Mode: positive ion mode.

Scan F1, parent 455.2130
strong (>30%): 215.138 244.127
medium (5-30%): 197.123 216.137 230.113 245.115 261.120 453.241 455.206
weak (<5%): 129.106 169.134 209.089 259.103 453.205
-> C20H31N4O8+; most likely C20H30N4O8 as [M+H]+. No structure assigned. Retention time: 1.8 min.
Fragment ions: 259.103 = C9H15N4O5+ | 244.127 = C10H18N3O4+ | 230.113 = C9H16N3O4+ | 216.137 = C14H18NO+ | 215.138 = C10H19N2O3+ | 197.123 = C5H17N4O4+ | 169.134 = C9H17N2O+
Possible structures (probability): CC(C)C(NC(=O)C1CCCN1C(=O)C(CCC(=O)O)NC(=O)C1CCC(=O)N1)C(=O)O as [M+H]+ (in silico): 16% | CC(C)C(NC(=O)C1CCCN1C(=O)C(CCC(=O)O)NC(=O)C(N)CCC(=O)O)C(=O)O as [M+H-H2O]+ (in silico): 3% | none of these: 81%

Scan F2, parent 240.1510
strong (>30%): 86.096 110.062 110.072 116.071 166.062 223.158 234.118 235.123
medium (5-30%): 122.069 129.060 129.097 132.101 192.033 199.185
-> Small ions: 86.096 C5H12N+. Often a marker: 86.096 (leucine or isoleucine immonium); isomers are possible. Retention time: 2.1 min.

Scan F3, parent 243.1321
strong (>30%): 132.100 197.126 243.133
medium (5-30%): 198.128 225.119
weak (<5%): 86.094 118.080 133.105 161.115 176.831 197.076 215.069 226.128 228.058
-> C11H19N2O4+; most likely C11H18N2O4 as [M+H]+. No structure assigned. This scan alone may not settle the call. Retention time: 2.4 min.
Fragment ions: 243.133 = precursor | 197.126 = C10H17N2O2+ (CH2O2 lost) | 132.100 = C6H14NO2+
Possible structures for C11H18N2O4 [M+H]+ (probability): Pyroglutamylleucine, CC(C)CC(NC(=O)C1CCC(=O)N1)C(=O)O: 29% | PyroglutamylIsoleucine, CCC(C)C(NC(=O)C1CCC(=O)N1)C(=O)O: 12% | 2-[(5-oxopyrrolidine-2-carbonyl)amino]hexanoic acid, CCCCC(NC(=O)C1CCC(=O)N1)C(=O)O: 6% | none of these: 53%

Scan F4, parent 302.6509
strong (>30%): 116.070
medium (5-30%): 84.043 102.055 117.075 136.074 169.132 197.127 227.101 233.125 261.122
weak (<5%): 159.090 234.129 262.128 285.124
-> Small ions: 102.055 C4H8NO2+. Retention time: 2.4 min.

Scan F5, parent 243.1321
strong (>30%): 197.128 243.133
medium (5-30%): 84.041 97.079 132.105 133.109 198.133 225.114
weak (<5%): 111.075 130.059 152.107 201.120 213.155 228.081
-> The ion is C11H19N2O4+. This scan alone may not settle the call. Retention time: 2.4 min.

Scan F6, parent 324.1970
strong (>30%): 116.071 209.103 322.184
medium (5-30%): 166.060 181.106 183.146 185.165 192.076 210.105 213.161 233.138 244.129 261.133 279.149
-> Small ions: 116.071 C5H10NO2+. Retention time: 2.8 min.

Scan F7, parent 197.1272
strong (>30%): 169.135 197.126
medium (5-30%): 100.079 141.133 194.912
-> C10H17N2O2+; most likely C10H16N2O2 as [M+H]+. No structure assigned. This scan alone may not settle the call. Retention time: 3.7 min.
Fragment ions: 197.126 = precursor | 169.135 = C9H17N2O+ (CO lost)

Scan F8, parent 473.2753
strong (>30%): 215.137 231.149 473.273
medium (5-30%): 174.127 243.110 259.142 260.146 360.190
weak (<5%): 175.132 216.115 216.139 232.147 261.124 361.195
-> Best ion formula, uncertain: C25H37N4O5+. Retention time: 3.7 min.
Fragment ions: 473.273 = precursor | 360.190 = C19H26N3O4+ | 261.124 = C14H17N2O3+ | 231.149 = C14H19N2O+ | 215.137 = C10H19N2O3+ | 174.127 = C12H16N+

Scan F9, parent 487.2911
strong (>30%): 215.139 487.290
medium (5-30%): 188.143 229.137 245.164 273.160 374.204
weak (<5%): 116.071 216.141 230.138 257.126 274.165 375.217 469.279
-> Best ion formula, uncertain: C26H39N4O5+. Retention time: 3.8 min.
Fragment ions: 487.290 = precursor | 469.279 = C26H37N4O4+ (H2O lost) | 374.204 = C20H28N3O4+ | 273.160 = C16H21N2O2+ | 245.164 = C15H21N2O+ | 215.139 = C10H19N2O3+ | 188.143 = C13H18N+ | 116.071 = C5H10NO2+

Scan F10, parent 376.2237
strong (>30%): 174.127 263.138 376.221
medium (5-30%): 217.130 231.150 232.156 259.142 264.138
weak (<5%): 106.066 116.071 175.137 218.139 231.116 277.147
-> Best ion formula, uncertain: C20H30N3O4+. Class: Carboxylic acids and derivatives. Retention time: 3.8 min.
Fragment ions: 263.138 = C14H19N2O3+ | 259.142 = C15H19N2O2+ | 231.150 = C14H19N2O+ | 231.116 = C18H15+ | 218.139 = C10H20NO4+ | 174.127 = C12H16N+ | 116.071 = C5H10NO2+ | 106.066 = C7H8N+

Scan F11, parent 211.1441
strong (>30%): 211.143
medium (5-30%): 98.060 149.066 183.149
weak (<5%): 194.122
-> C11H19N2O2+; most likely C11H18N2O2 as [M+H]+. No structure assigned. Retention time: 3.8 min.
Fragment ions: 211.143 = precursor | 183.149 = C10H19N2O+ (CO lost) | 98.060 = C5H8NO+
Possible structures for C11H18N2O2 [M+H]+ (probability): Cyclo(proline-leucine), CC(C)CC1NC(=O)C2CCCN2C1=O: 36% | none of these: 64%

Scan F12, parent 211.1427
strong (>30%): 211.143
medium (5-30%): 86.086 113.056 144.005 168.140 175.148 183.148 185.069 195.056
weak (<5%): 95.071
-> Best ion formula, uncertain: C11H19N2O2+. This scan alone may not settle the call. Retention time: 3.9 min.

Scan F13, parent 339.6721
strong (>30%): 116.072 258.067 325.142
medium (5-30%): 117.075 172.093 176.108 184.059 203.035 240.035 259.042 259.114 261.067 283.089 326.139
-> Small ions: 116.072 C5H10NO2+. Retention time: 4.0 min.

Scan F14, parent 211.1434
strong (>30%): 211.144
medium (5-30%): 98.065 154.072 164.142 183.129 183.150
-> Best ion formula, uncertain: C11H19N2O2+. Retention time: 4.0 min.

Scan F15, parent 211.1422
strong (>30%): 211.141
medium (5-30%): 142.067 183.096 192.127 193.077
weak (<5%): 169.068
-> Best ion formula, uncertain: C11H19N2O2+. This scan alone may not settle the call. Retention time: 4.1 min.

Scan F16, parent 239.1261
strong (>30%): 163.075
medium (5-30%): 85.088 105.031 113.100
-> C13H19O4+; most likely C13H18O4 as [M+H]+. No structure assigned. Class: Benzene and substituted derivatives. This scan alone may not settle the call. Retention time: 4.1 min.
Fragment ions: 163.075 = C10H11O2+ (C3H8O2 lost)
Possible structures for C13H18O4 [M+H]+ (probability): 1-(2-hydroxypropoxy)propan-2-yl benzoate, CC(O)COCC(C)OC(=O)c1ccccc1: 30% | 3-(3-hydroxypropoxy)propyl benzoate, O=C(OCCCOCCCO)c1ccccc1: 11% | 2-(2-hydroxypropoxy)propyl benzoate, CC(O)COC(C)COC(=O)c1ccccc1: 5% | 1-(1-hydroxypropan-2-yloxy)propan-2-yl benzoate, CC(CO)OCC(C)OC(=O)c1ccccc1: 5% | 2-(1-hydroxypropan-2-yloxy)propyl benzoate, CC(CO)OC(C)COC(=O)c1ccccc1: 3% | none of these: 46%

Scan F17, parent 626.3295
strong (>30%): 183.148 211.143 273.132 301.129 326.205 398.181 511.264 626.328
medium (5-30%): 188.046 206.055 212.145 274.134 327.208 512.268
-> C31H44N7O7+; most likely C31H43N7O7 as [M+H]+. No structure assigned. Retention time: 4.1 min.
Fragment ions: 626.328 = precursor | 211.143 = C11H19N2O2+ | 206.055 = C9H8N3O3+ | 188.046 = C9H6N3O2+ | 183.148 = C10H19N2O+

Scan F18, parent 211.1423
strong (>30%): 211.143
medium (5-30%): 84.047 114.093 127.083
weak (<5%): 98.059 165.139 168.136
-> C11H19N2O2+; most likely C11H18N2O2 as [M+H]+. No structure assigned. Retention time: 4.1 min.

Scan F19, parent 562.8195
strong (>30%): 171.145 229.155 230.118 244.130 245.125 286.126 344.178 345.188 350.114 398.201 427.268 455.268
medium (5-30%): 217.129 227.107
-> No confident match or formula. Retention time: 4.1 min.

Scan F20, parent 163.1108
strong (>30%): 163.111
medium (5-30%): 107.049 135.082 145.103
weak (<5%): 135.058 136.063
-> Best ion formula, uncertain: C11H15O+. Retention time: 4.2 min.
Fragment ions: 163.111 = precursor | 135.082 = C9H11O+ (C2H4 lost) | 107.049 = C7H7O+ (C4H8 lost)
Possible structures for C11H14O [M+H]+ (probability): 2-pent-1-enylcyclohexa-2,4-dien-1-one, CCCC=CC1=CC=CCC1=O: 28% | 7-ethyl-3,4-dihydro-2H-chromene, CCc1ccc2c(c1)OCCC2: 3% | 5,6-bis(ethenylidene)-2,2-dimethyloxane, C=C=C1CCC(C)(C)OC1=C=C: 3% | none of these: 66%

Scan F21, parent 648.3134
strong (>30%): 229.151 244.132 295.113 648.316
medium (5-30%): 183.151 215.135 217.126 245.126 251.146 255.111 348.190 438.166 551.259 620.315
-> C31H43N7NaO7+; most likely C31H43N7O7 as [M+Na]+. No structure assigned. This ion alone may not settle the call. Retention time: 4.2 min.
Fragment ions: 648.316 = precursor | 620.315 = C30H43N7NaO6+ (CO lost) | 229.151 = C9H22N2NaO3+ | 217.126 = C6H18N4NaO3+ | 215.135 = C8H20N2NaO3+ | 183.151 = C10H19N2O+

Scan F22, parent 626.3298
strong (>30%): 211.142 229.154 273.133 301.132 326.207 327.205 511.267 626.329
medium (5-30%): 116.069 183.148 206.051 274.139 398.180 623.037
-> Best ion formula, uncertain: C31H44N7O7+. Retention time: 4.2 min.
Fragment ions: 626.329 = precursor | 229.154 = C11H21N2O3+

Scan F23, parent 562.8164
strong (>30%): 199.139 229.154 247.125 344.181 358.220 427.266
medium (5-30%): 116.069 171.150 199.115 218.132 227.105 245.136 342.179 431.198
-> Small ions: 116.069 C5H10NO2+. Retention time: 4.2 min.

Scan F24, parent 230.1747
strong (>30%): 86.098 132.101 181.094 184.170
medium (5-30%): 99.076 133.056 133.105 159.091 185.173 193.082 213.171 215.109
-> C12H24NO3+; most likely C12H23NO3 as [M+H]+. No structure assigned. Class: Carboxylic acids and derivatives. This scan alone may not settle the call. Retention time: 4.2 min.
Fragment ions: 184.170 = C11H22NO+ (CH2O2 lost) | 132.101 = C6H14NO2+ (C6H10O lost) | 86.098 = C5H12N+

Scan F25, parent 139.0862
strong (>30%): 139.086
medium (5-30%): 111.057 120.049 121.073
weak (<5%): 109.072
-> C7H11N2O+; most likely C7H10N2O as [M+H]+. No structure assigned. Retention time: 4.2 min.

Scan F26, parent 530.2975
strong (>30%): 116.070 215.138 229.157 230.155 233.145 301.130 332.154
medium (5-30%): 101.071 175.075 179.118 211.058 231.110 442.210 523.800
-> Small ions: 116.070 C5H10NO2+, 101.071 C4H9N2O+. Retention time: 4.4 min.

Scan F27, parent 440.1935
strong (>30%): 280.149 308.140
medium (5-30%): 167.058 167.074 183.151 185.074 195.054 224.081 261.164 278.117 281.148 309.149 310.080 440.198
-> C22H26N5O5+; most likely C22H25N5O5 as [M+H]+. No structure assigned. This scan alone may not settle the call. Retention time: 4.5 min.
Fragment ions: 310.080 = C16H12N3O4+ | 308.140 = C18H18N3O2+ | 281.148 = C14H21N2O4+ | 278.117 = C18H16NO2+ | 224.081 = C13H10N3O+ | 195.054 = C12H7N2O+
Possible structures for C22H25N5O5 [M+H]+ (probability): CC(C)CC(NC(=O)c1cc2c(cn1)[nH]c1ccccc12)C(=O)NC(CC(N)=O)C(=O)O (in silico): 13% | none of these: 87%

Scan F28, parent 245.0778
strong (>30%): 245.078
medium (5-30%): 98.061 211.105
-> The ion is C12H14NaO4+. This ion alone may not settle the call. Retention time: 4.7 min.

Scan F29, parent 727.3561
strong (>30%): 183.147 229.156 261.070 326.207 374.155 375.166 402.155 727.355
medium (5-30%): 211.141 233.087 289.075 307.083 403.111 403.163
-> Not annotated. Retention time: 4.9 min.

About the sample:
Organism: Staphylococcus epidermidis
MS platform: maXis
Study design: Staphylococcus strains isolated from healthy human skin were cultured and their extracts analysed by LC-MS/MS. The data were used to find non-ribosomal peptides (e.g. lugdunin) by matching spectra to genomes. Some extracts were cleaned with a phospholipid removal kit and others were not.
Setting: healthy human skin isolate
Medium: Tryptic Soy Broth
Material: bacterial culture supernatant extract
Extract: methanol
Title: Staphylococcus healthy skin isolates
MassIVE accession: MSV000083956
